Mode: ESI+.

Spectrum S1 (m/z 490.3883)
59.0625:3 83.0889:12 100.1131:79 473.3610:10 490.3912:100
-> C30H52NO4+; most likely C30H51NO4 as [M+H]+. No structure assigned. Likely class: Steroids and steroid derivatives. RT = 253 s

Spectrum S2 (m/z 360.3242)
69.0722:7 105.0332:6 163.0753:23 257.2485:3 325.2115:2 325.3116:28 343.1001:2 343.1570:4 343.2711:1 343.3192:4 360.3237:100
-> The ion is C22H43NNaO+. This ion alone may not settle the call. RT = 256 s

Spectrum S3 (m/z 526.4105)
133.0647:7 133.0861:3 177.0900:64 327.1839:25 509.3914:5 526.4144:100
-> Unassigned. RT = 264 s

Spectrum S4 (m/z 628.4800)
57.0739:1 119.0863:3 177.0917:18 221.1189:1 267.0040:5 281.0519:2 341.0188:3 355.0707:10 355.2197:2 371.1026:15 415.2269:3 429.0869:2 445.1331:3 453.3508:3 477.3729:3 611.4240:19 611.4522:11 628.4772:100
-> Losses from the precursor: NH3 to 611.4522. Low-mass fragments fit 119.0863 C9H11+. RT = 267 s

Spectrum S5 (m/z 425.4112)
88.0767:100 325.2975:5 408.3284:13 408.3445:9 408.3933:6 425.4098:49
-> Candidate ion formulas, none certain: C26H53N2O2+ 0.26. Low-mass fragments fit 88.0767 C4H10NO+. RT = 277 s

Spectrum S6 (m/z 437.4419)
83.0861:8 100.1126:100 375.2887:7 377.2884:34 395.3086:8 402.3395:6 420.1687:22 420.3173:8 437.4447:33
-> C28H57N2O+; most likely C28H56N2O as [M+H]+. No structure assigned. RT = 279 s

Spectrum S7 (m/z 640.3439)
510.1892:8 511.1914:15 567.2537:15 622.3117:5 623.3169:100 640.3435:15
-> Candidate ion formulas, none certain: C34H51NNaO9+ 0.10. Losses from the precursor: NH3 to 623.3169. RT = 297 s

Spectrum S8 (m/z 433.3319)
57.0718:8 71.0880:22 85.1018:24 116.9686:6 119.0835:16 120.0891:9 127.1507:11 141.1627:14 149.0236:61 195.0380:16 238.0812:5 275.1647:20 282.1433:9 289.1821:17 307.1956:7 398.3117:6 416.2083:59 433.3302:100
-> The ion is C27H45O4+. A better scan would help confirm this. RT = 315 s

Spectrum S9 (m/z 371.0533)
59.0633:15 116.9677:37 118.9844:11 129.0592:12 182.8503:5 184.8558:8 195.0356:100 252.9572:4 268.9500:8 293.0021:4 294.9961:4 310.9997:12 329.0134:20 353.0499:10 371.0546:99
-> Likely metal adduct ion. A better scan would help confirm this. RT = 316 s

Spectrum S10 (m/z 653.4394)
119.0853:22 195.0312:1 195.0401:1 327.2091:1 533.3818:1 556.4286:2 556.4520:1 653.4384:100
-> Best ion formula, uncertain: C40H61O7+. This ion alone may not settle the call. RT = 330 s

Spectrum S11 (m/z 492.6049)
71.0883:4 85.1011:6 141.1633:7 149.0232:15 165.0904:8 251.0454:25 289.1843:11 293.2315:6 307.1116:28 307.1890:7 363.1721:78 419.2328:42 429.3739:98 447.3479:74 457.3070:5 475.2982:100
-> Low-mass fragments fit 141.1633 C10H21+, 85.1011 C6H13+. RT = 333 s

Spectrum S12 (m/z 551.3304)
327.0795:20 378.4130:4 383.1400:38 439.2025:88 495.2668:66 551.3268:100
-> C34H48O4P+; most likely C34H47O4P as [M+H]+. No structure assigned. Likely class: Organic phosphoric acids and derivatives. A better scan would help confirm this. RT = 344 s.
Chance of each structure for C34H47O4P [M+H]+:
bis(2,4-ditert-butylphenyl) phenyl phosphate, CC(C)(C)c1ccc(OP(=O)(Oc2ccccc2)Oc2ccc(C(C)(C)C)cc2C(C)(C)C)c(C(C)(C)C)c1, p=0.44
other, p=0.56

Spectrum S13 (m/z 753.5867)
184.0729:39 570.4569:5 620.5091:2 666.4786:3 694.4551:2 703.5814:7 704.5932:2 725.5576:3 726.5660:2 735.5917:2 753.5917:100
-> Best ion formula, uncertain: C43H82N2O6P+. A better scan would help confirm this. RT = 355 s

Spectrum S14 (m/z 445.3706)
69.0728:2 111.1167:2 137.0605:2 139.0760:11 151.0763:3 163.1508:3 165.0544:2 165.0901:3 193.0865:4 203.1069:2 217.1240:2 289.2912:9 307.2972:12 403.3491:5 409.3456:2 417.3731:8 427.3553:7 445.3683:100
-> The ion is C29H49O3+. RT = 362 s.
Chance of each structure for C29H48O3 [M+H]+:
CC(=CCC1=C(C)C(=O)C2(C)OC2(C)C1=O)CCCC(C)CCCC(C)CCCC(C)C, p=0.07
Cc1c(C)c2c(c(C=O)c1O)CCC(C)(CCCC(C)CCCC(C)CCCC(C)C)O2, p=0.04
other, p=0.89

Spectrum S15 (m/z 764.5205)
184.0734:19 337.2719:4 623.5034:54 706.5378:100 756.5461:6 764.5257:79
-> The ion is C43H75NO8P+. RT = 365 s

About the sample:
Organism or sample type: Homo sapiens
Sample: clinical group: stopped therapy within 6 months due to arthralgia; time: baseline; method: positive mode; material: serum; treatment: before aromatase inhibitor therapy
Dataset: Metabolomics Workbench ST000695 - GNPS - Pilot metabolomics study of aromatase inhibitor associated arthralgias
